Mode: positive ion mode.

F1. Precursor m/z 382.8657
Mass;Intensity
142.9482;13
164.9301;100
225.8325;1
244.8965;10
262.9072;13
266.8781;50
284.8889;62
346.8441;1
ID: Likely inorganic or metal-containing ion. Estimated probability 0.80.

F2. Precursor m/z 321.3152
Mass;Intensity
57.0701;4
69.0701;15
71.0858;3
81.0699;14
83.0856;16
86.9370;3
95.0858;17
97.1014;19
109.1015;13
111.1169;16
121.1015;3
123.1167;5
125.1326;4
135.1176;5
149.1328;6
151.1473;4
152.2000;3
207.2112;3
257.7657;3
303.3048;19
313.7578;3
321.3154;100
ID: Composition C22H41O+; not identified further. This scan alone may not settle the call. Estimated probability 0.97.
Peak assignments: 321.3154 = C22H41O+ (precursor); 303.3048 = C22H39+ loss of H2O; 207.2112 = C15H27+ loss of C7H14O; 151.1473 = C11H19+ loss of C11H22O; 149.1328 = C11H17+ loss of C11H24O; 135.1176 = C10H15+ loss of C12H26O; 125.1326 = C9H17+ loss of C13H24O; 123.1167 = C9H15+ loss of C13H26O; 121.1015 = C9H13+; 111.1169 = C8H15+; 109.1015 = C8H13+; 97.1014 = C7H13+; 95.0858 = C7H11+; 83.0856 = C6H11+; 81.0699 = C6H9+; 71.0858 = C5H11+; 69.0701 = C5H9+; 57.0701 = C4H9+

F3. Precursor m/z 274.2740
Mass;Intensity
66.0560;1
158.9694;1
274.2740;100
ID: Best ion formula, uncertain: C16H36NO2+. This scan alone may not settle the call.

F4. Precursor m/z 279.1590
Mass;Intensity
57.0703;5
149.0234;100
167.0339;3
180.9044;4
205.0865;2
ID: Ion C16H23O4+, likely [M+H]+ of C16H22O4; structure open. Likely class: Benzene and substituted derivatives. Estimated probability 0.78.
Ranked candidates for C16H22O4 [M+H]+: Dibutyl phthalate, CCCCOC(=O)c1ccccc1C(=O)OCCCC 0.47; Octyl hydrogen phthalate, CCCCCCCCOC(=O)c1ccccc1C(=O)O 0.10; Diisobutyl phthalate, CC(C)COC(=O)c1ccccc1C(=O)OCC(C)C 0.05; Butyl isobutyl phthalate, CCCCOC(=O)c1ccccc1C(=O)OCC(C)C 0.05; other 0.33
Peak assignments: 149.0234 = C8H5O3+ loss of C8H18O; 57.0703 = C4H9+

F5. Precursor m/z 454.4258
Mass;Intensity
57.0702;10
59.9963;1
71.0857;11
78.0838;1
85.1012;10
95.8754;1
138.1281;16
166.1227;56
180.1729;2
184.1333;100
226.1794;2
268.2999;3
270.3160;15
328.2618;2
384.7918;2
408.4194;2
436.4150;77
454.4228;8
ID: Tentatively 10-(octadecylamino)-10-oxodecanoic acid, CCCCCCCCCCCCCCCCCCNC(=O)CCCCCCCCC(=O)O or a related isomer (C28H55NO3, [M+H]+). Likely class: Fatty Acyls. Estimated probability 0.70.
Ranked candidates for C28H55NO3 [M+H]+: 10-(octadecylamino)-10-oxodecanoic acid, CCCCCCCCCCCCCCCCCCNC(=O)CCCCCCCCC(=O)O 0.70; other 0.30
Peak assignments: 454.4228 = C28H56NO3+ (precursor); 436.4150 = C28H54NO2+ loss of H2O; 270.3160 = C18H40N+ loss of C10H16O3; 184.1333 = C10H18NO2+; 166.1227 = C10H16NO+; 138.1281 = C9H16N+; 85.1012 = C6H13+; 71.0857 = C5H11+; 57.0702 = C4H9+

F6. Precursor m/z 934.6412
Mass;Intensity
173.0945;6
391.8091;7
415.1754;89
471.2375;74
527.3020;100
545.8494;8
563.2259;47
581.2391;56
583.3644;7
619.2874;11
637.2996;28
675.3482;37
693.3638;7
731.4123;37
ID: Tentatively CC(C)(C)c1cc(CCC(=O)OCC(CO)(COC(=O)CCc2cc(C(C)(C)C)c(O)c(C(C)(C)C)c2)COC(=O)CCc2cc(C(C)(C)C)c(O)c(C(C)(C)C)c2)cc(C(C)(C)C)c1O (C56H84O10, [M+NH4]+). Estimated probability 0.69.
Ranked candidates for C56H84O10 [M+NH4]+: CC(C)(C)c1cc(CCC(=O)OCC(CO)(COC(=O)CCc2cc(C(C)(C)C)c(O)c(C(C)(C)C)c2)COC(=O)CCc2cc(C(C)(C)C)c(O)c(C(C)(C)C)c2)cc(C(C)(C)C)c1O 0.69; other 0.31
Peak assignments: 693.3638 = C40H53O10+; 637.2996 = C36H45O10+; 583.3644 = C35H51O7+; 581.2391 = C32H37O10+; 527.3020 = C31H43O7+; 471.2375 = C27H35O7+; 415.1754 = C23H27O7+

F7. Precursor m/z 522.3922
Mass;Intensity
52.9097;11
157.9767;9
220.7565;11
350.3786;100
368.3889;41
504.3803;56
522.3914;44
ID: A weak lead: LPE O-22:1, C27H56NO6P, [M+H]+. Estimated probability 0.88.
Peak assignments: 522.3914 = C27H57NO6P+ (precursor); 504.3803 = C27H55NO5P+ loss of H2O; 368.3889 = C24H50NO+ loss of C3H7O5P; 350.3786 = C24H48N+ loss of C3H9O6P

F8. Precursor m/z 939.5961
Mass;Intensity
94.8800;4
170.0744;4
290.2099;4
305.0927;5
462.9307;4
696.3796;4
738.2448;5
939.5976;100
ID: Best ion formula, uncertain: C56H84NaO10+. Another ion of the same compound would help confirm this.

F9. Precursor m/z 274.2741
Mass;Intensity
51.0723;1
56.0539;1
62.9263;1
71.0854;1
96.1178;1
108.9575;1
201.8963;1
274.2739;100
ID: Best ion formula, uncertain: C16H36NO2+.

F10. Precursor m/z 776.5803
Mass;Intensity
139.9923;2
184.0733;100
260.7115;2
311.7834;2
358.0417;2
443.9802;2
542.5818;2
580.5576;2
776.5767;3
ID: A weak lead: PC 34:1;O, C42H82NO9P, [M+H]+. Estimated probability 0.59.
Peak assignments: 776.5767 = C42H83NO9P+ (precursor); 184.0733 = C5H15NO4P+

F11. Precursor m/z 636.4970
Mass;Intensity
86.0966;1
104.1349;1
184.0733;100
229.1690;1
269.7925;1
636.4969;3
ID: Ion C34H71NO7P+, likely [M+H]+ of C34H70NO7P; structure open. Likely class: Glycerophospholipids. Estimated probability 0.89.
Peak assignments: 636.4969 = C34H71NO7P+ (precursor); 184.0733 = C5H15NO4P+

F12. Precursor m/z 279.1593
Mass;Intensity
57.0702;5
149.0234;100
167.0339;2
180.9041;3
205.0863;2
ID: Ion C16H23O4+, likely [M+H]+ of C16H22O4; structure open. Likely class: Benzene and substituted derivatives. Estimated probability 0.77.
Ranked candidates for C16H22O4 [M+H]+: Dibutyl phthalate, CCCCOC(=O)c1ccccc1C(=O)OCCCC 0.41; Octyl hydrogen phthalate, CCCCCCCCOC(=O)c1ccccc1C(=O)O 0.11; Diisobutyl phthalate, CC(C)COC(=O)c1ccccc1C(=O)OCC(C)C 0.06; Butyl isobutyl phthalate, CCCCOC(=O)c1ccccc1C(=O)OCC(C)C 0.05; other 0.37
Peak assignments: 149.0234 = C8H5O3+ loss of C8H18O; 57.0702 = C4H9+

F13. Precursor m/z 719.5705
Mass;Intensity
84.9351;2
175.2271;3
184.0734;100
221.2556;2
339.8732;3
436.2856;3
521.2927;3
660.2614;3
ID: Ion C39H80N2O7P+, likely [M+H]+ of C39H79N2O7P; structure open. Estimated probability 0.80.
Peak assignments: 184.0734 = C5H15NO4P+

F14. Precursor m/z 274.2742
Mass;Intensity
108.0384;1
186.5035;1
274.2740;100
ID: Best ion formula, uncertain: C16H36NO2+. This scan alone may not settle the call.

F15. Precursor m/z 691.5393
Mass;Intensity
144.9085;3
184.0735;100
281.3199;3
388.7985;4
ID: Likely the lipid SM 32:1;O3 (C37H75N2O7P, [M+H]+). Estimated probability 0.81.
Peak assignments: 184.0735 = C5H15NO4P+

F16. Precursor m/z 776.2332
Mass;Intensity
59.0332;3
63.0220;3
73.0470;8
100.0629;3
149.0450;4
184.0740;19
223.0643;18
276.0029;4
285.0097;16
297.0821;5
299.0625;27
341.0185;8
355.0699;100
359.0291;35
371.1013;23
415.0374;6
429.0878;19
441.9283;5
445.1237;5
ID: Likely siloxane background ion. Estimated probability 0.95.

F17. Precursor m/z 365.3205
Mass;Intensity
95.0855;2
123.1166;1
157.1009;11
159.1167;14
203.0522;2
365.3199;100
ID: Candidate ion formulas, none certain: C27H41+ (score 0.89, explains 88%). Under C27H41+: assigned ions: 159.1167 C12H15+, 157.1009 C12H13+, 123.1166 C9H15+, 95.0855 C7H11+. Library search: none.

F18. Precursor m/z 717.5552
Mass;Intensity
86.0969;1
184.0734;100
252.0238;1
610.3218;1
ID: Ion C39H78N2O7P+, likely [M+H]+ of C39H77N2O7P; structure open. Estimated probability 0.81.
Peak assignments: 184.0734 = C5H15NO4P+

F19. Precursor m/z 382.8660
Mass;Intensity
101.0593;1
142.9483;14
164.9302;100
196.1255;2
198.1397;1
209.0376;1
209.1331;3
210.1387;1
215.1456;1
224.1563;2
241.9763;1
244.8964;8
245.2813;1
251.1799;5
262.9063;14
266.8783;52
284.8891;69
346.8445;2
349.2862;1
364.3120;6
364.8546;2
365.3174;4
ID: Likely inorganic or metal-containing ion. Estimated probability 0.80.

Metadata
Species: Homo sapiens
Mass spectrometer: Thermo Q Exactive Orbitrap
Study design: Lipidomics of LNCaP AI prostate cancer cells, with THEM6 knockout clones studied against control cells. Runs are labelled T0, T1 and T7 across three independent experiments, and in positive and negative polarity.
This injection: extract: butanol-methanol (1:1); material: LNCaP AI cells; method: positive polarity, reversed-phase C18; strain: LNCaP AI; chromatography: Reversed phase; Acquity CSH C18 (100 x 2.1mm, 1.7um)
Study: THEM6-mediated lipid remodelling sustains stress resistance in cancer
